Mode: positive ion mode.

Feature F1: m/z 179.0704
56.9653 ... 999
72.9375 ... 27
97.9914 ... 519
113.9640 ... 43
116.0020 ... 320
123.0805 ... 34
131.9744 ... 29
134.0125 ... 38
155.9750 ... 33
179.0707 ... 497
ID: Tentative composition C10H11O3+. The call may need more than this one scan. Much of the strong signal is not assigned to this ion. Retention time: 6.8 min.

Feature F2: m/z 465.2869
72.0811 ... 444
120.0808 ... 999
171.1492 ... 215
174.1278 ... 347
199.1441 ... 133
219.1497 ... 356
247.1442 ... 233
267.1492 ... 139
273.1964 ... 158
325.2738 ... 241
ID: Candidate ion formulas, none certain: C27H37N4O3+, score 0.22. Fragments with one fitting formula: 174.1278 C12H16N+, 171.1492 C9H19N2O+, 120.0808 C8H10N+, 72.0811 C4H10N+. Commonly read as 120.0808 (phenylalanine immonium), though other structures fit. Retention time: 6.8 min.

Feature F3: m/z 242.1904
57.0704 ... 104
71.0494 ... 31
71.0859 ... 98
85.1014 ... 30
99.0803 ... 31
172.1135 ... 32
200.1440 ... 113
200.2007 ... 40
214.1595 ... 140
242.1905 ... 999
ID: Composition C17H24N+; not identified further. This scan alone may not settle the call. Retention time: 6.8 min.
Annotated peaks: m/z 57.0704 C4H9+ loss of C13H15N; m/z 71.0859 C5H11+ loss of C12H13N; m/z 85.1014 C6H13+ loss of C11H11N; m/z 200.1440 C14H18N+ loss of C3H6; m/z 214.1595 C15H20N+ loss of C2H4; m/z 242.1905 C17H24N+ (precursor)

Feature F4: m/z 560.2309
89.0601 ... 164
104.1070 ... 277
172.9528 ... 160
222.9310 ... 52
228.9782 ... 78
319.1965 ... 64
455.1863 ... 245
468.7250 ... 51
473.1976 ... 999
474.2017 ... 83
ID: Fragments with one fitting formula: 104.1070 C5H14NO+, 89.0601 C4H9O2+. Commonly read as 104.1070 (choline), 89.0601 (polyethylene glycol unit), though other structures fit. Retention time: 6.8 min.

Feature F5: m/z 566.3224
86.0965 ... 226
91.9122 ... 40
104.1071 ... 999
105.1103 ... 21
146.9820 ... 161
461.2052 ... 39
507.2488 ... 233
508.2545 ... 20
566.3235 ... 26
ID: A weak lead: LPC 20:4, C28H50NO7P, [M+Na]+. Retention time: 6.9 min.
Annotated peaks: m/z 86.0965 C5H12N+; m/z 104.1071 C5H14NO+; m/z 146.9820 C2H5NaO4P+; m/z 507.2488 C25H41NaO7P+ loss of C3H9N; m/z 566.3235 C28H50NNaO7P+ (precursor)

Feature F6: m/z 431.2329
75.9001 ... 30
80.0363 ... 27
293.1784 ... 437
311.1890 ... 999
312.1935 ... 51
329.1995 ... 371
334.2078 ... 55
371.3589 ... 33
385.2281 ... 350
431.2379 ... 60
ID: Candidate ion formulas, none certain: C27H31N2O3+, score 0.89. If right, neutral C27H30N2O3, [M+H]+. Precursor loses CH2O2 to 385.2281. Retention time: 6.9 min.

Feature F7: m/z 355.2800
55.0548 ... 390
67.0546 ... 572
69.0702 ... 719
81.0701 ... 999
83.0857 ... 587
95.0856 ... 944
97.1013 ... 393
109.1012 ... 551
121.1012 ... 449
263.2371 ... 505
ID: Fragments with one fitting formula: 121.1012 C9H13+, 109.1012 C8H13+, 97.1013 C7H13+, 95.0856 C7H11+, 83.0857 C6H11+, 81.0701 C6H9+, 69.0702 C5H9+, 67.0546 C5H7+, 55.0548 C4H7+. Retention time: 6.9 min.

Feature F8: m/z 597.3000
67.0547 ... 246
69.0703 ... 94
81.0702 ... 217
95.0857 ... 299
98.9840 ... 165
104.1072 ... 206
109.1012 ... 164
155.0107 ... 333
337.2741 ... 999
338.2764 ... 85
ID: A weak lead: LPI 18:2, C27H49O12P, [M+H]+. Retention time: 6.9 min.
Annotated peaks: m/z 67.0547 C5H7+; m/z 69.0703 C5H9+; m/z 81.0702 C6H9+; m/z 95.0857 C7H11+; m/z 98.9840 H4O4P+; m/z 109.1012 C8H13+; m/z 155.0107 C3H8O5P+; m/z 337.2741 C21H37O3+

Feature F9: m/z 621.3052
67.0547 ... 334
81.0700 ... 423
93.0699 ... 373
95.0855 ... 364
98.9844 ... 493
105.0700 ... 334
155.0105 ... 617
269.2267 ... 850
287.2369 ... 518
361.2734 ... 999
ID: A weak lead: LPI 20:4, C29H49O12P, [M+H]+. Retention time: 6.9 min.
Annotated peaks: m/z 67.0547 C5H7+; m/z 81.0700 C6H9+; m/z 93.0699 C7H9+; m/z 95.0855 C7H11+; m/z 98.9844 H4O4P+; m/z 105.0700 C8H9+; m/z 155.0105 C3H8O5P+; m/z 269.2267 C20H29+; m/z 287.2369 C20H31O+; m/z 361.2734 C23H37O3+

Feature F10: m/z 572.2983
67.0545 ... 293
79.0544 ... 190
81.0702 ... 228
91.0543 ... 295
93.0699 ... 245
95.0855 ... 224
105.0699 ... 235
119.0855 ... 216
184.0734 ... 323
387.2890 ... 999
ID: A weak lead: LPS 22:5, C28H46NO9P, [M+H]+. This scan alone may not settle the call. Retention time: 6.9 min.
Annotated peaks: m/z 67.0545 C5H7+; m/z 79.0544 C6H7+; m/z 81.0702 C6H9+; m/z 91.0543 C7H7+; m/z 93.0699 C7H9+; m/z 95.0855 C7H11+; m/z 105.0699 C8H9+; m/z 119.0855 C9H11+; m/z 184.0734 C5H15NO4P+; m/z 387.2890 C25H39O3+ loss of C3H8NO6P

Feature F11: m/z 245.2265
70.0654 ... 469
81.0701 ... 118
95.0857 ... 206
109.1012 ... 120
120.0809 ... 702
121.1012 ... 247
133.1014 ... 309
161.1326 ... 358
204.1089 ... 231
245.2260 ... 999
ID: Fragments with one fitting formula: 161.1326 C12H17+, 133.1014 C10H13+, 121.1012 C9H13+, 109.1012 C8H13+, 95.0857 C7H11+, 81.0701 C6H9+. Retention time: 6.9 min.

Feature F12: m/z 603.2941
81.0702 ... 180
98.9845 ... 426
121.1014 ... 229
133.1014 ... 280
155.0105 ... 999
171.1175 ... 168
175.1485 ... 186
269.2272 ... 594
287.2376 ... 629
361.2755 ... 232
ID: Tentative composition C29H48O11P+. Retention time: 7.0 min.
Annotated peaks: m/z 81.0702 C6H9+; m/z 98.9845 H4O4P+; m/z 121.1014 C9H13+; m/z 133.1014 C10H13+; m/z 155.0105 C3H8O5P+; m/z 171.1175 C13H15+; m/z 175.1485 C13H19+; m/z 269.2272 C20H29+; m/z 287.2376 C20H31O+; m/z 361.2755 C23H37O3+

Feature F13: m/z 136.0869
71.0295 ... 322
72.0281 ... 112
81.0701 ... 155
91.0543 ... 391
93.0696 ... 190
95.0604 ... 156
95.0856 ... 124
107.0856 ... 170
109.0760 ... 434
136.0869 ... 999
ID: Composition C7H10N3+; not identified further. Retention time: 7.0 min.

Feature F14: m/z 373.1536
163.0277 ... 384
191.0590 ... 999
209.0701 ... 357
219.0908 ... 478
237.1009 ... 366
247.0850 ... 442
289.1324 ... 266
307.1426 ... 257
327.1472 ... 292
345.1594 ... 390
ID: Reads as metal adduct ion. Retention time: 7.0 min.

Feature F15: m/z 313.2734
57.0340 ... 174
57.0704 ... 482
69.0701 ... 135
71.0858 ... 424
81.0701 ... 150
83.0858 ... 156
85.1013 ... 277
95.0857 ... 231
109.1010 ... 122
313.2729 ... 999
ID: Probably MG 16:0, C19H38O4, as [M+H-H2O]+. Retention time: 7.0 min.
Annotated peaks: m/z 57.0340 C3H5O+; m/z 57.0704 C4H9+; m/z 69.0701 C5H9+; m/z 71.0858 C5H11+; m/z 81.0701 C6H9+; m/z 83.0858 C6H11+; m/z 85.1013 C6H13+; m/z 95.0857 C7H11+; m/z 109.1010 C8H13+; m/z 313.2729 C19H37O3+ (precursor)

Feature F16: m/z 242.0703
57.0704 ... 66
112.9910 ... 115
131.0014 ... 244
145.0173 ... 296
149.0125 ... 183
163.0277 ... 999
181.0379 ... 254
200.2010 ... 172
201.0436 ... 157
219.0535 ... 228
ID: Fragments with one fitting formula: 57.0704 C4H9+. Retention time: 7.0 min.

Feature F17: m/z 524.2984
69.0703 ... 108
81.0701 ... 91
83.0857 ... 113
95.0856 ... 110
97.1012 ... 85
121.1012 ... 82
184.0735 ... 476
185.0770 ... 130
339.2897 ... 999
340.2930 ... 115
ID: Ion C24H47NO9P+, likely [M+H]+ of C24H46NO9P; structure open. Likely class: Glycerophospholipids. Retention time: 7.1 min.
Annotated peaks: m/z 69.0703 C5H9+; m/z 81.0701 C6H9+; m/z 83.0857 C6H11+; m/z 95.0856 C7H11+; m/z 97.1012 C7H13+; m/z 121.1012 C9H13+; m/z 184.0735 C5H15NO4P+; m/z 339.2897 C21H39O3+ loss of C3H8NO6P

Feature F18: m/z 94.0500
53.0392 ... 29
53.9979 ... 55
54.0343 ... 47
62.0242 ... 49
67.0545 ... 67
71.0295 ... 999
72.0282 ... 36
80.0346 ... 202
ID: Tentative composition C2H8NO3+. This ion alone may not settle the call. Much of the strong signal is not assigned to this ion. Retention time: 7.1 min.

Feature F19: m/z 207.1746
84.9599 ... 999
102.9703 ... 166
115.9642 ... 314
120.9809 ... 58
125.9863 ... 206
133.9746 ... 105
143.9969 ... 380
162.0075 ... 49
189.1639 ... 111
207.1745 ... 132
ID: Tentative composition C14H23O+. Possibly formed in the source. Much of the strong signal is not assigned to this ion. Retention time: 7.1 min.

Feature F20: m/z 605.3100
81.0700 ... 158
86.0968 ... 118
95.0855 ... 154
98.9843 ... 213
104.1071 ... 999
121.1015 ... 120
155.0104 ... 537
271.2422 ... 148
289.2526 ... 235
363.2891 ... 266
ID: Fragments with one fitting formula: 121.1015 C9H13+, 104.1071 C5H14NO+, 95.0855 C7H11+, 86.0968 C5H12N+, 81.0700 C6H9+. Commonly read as 104.1071 (choline), though other structures fit. Retention time: 7.2 min.

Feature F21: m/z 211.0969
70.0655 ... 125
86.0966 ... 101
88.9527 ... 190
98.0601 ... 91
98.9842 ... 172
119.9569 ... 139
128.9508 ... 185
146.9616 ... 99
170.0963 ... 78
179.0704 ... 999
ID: Precursor loses CH4O to 179.0704. Fragments with one fitting formula: 70.0655 C4H8N+. Retention time: 7.2 min.

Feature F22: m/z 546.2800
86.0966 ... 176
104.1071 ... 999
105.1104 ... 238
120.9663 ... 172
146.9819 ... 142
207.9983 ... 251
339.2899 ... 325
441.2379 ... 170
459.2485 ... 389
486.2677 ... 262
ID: Probably LPS 18:1, C24H46NO9P, as [M+Na]+. This ion alone may not settle the call. Retention time: 7.2 min.
Annotated peaks: m/z 86.0966 C5H12N+; m/z 104.1071 C5H14NO+; m/z 146.9819 C2H5NaO4P+; m/z 207.9983 C3H8NNaO6P+; m/z 339.2899 C21H39O3+; m/z 441.2379 C21H39NaO6P+ loss of C3H7NO3; m/z 459.2485 C21H41NaO7P+ loss of C3H5NO2

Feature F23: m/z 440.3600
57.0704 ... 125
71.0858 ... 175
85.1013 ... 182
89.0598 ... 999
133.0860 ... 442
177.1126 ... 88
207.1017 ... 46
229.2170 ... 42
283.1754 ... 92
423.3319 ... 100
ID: [M+NH4]+ of C22H46O7; a weak lead is CCCCCCCCCCOCCOCCOCCOCCOCCOCCO or something close to it. Likely class: Organooxygen compounds. Retention time: 7.2 min.
Candidates for C22H46O7 [M+NH4]+, with the chance of each: CCCCCCCCCCOCCOCCOCCOCCOCCOCCO: 64%; CC(C)CCCCCCCOCCOCCOCCOCCOCCOCCO: 6%; not listed: 30%
Annotated peaks: m/z 57.0704 C4H9+; m/z 71.0858 C5H11+; m/z 85.1013 C6H13+; m/z 89.0598 C4H9O2+; m/z 133.0860 C6H13O3+; m/z 177.1126 C8H17O4+; m/z 229.2170 C14H29O2+; m/z 283.1754 C12H27O7+ loss of C10H23N; m/z 423.3319 C22H47O7+ loss of NH3

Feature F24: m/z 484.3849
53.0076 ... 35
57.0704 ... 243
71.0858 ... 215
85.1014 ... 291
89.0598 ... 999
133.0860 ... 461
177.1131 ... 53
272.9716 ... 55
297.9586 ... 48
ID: [M+NH4]+ of C24H50O8; a weak lead is CCCCCCCCCCOCCOCCOCCOCCOCCOCCOCCO or something close to it. Likely class: Organooxygen compounds. Retention time: 7.2 min.
Candidates for C24H50O8 [M+NH4]+, with the chance of each: CCCCCCCCCCOCCOCCOCCOCCOCCOCCOCCO: 70%; not listed: 30%
Annotated peaks: m/z 57.0704 C4H9+; m/z 71.0858 C5H11+; m/z 85.1014 C6H13+; m/z 89.0598 C4H9O2+; m/z 133.0860 C6H13O3+; m/z 177.1131 C8H17O4+

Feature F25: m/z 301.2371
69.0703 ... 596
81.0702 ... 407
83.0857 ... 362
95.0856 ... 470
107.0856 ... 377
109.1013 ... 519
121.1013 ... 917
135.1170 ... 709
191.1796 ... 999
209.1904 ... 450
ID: A weak lead: MG 14:1, C17H32O4, [M+H]+. Retention time: 7.2 min.
Annotated peaks: m/z 69.0703 C5H9+; m/z 81.0702 C6H9+; m/z 83.0857 C6H11+; m/z 95.0856 C7H11+; m/z 107.0856 C8H11+ loss of C9H22O4; m/z 109.1013 C8H13+ loss of C9H20O4; m/z 121.1013 C9H13+ loss of C8H20O4; m/z 135.1170 C10H15+ loss of C7H18O4; m/z 191.1796 C14H23+ loss of C3H10O4; m/z 209.1904 C14H25O+ loss of C3H8O3

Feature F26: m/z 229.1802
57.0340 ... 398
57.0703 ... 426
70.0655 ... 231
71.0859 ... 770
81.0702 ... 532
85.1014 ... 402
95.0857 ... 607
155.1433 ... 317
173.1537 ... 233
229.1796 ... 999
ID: Fragments with one fitting formula: 173.1537 C10H21O2+, 155.1433 C10H19O+, 95.0857 C7H11+, 85.1014 C6H13+, 81.0702 C6H9+, 71.0859 C5H11+, 57.0703 C4H9+, 57.0340 C3H5O+. Retention time: 7.2 min.

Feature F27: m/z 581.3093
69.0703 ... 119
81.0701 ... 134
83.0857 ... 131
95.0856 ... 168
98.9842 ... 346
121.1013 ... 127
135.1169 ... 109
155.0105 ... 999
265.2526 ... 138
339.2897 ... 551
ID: A weak lead: LPI 18:1, C27H51O12P, [M+H-H2O]+. Retention time: 7.3 min.
Annotated peaks: m/z 69.0703 C5H9+; m/z 81.0701 C6H9+; m/z 83.0857 C6H11+; m/z 95.0856 C7H11+; m/z 98.9842 H4O4P+; m/z 121.1013 C9H13+; m/z 135.1169 C10H15+; m/z 155.0105 C3H8O5P+; m/z 265.2526 C18H33O+; m/z 339.2897 C21H39O3+

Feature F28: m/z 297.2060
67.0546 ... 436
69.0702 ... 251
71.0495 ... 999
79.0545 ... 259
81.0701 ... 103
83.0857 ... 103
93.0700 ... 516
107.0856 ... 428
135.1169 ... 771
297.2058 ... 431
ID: Candidate ion formulas, none certain: C17H29O4+, score 0.86. If C17H29O4+: peaks explained: 135.1169 C10H15+, 107.0856 C8H11+, 93.0700 C7H9+, 83.0857 C6H11+, 81.0701 C6H9+, 79.0545 C6H7+, 71.0495 C4H7O+, 69.0702 C5H9+, 67.0546 C5H7+. Retention time: 7.3 min.

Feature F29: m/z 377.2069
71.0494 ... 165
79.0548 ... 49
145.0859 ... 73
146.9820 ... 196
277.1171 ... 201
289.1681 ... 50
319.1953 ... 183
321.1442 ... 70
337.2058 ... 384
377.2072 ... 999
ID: Precursor loses C4H8 to 321.1442. Fragments with one fitting formula: 145.0859 C7H13O3+, 79.0548 C6H7+, 71.0494 C4H7O+. Retention time: 7.3 min.

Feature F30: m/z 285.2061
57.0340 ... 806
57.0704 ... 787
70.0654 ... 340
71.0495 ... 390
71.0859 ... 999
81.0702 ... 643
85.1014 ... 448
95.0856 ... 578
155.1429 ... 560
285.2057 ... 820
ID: Fragments with one fitting formula: 155.1429 C10H19O+, 95.0856 C7H11+, 85.1014 C6H13+, 81.0702 C6H9+, 71.0859 C5H11+, 71.0495 C4H7O+, 70.0654 C4H8N+, 57.0704 C4H9+, 57.0340 C3H5O+. Commonly read as 70.0654 (proline immonium), though other structures fit. Retention time: 7.4 min.

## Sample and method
Species: Escherichia coli
Mass spectrometer: Q Exactive
Preparation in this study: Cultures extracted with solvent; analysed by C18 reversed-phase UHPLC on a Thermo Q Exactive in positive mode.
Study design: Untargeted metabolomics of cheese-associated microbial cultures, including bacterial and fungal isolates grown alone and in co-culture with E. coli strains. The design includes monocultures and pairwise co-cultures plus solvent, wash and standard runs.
Method: C18 RP-UHPLC positive, Q Exactive
Dataset: cheese cultures - Jan 2018
